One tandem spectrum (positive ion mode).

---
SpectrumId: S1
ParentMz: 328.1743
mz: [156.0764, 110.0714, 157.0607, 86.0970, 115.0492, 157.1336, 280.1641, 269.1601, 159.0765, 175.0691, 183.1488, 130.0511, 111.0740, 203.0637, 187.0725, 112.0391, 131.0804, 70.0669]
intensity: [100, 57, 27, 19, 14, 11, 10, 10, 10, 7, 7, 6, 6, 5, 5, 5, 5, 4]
Low-mass fragments fit 156.0764 C6H10N3O2+, 130.0511 C5H8NO3+, 110.0714 C5H8N3+, 86.0970 C5H12N+. Observed at 123 s.

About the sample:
Source given for the study: food metagenome
MS platform: maXis
Preparation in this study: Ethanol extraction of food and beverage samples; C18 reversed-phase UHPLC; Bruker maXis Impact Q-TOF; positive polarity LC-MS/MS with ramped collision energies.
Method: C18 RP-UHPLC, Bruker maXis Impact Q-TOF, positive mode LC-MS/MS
Extract: ethanol
Material: food and beverage
Data set: Global Foodomics dataset 3500
Keywords: food
Repository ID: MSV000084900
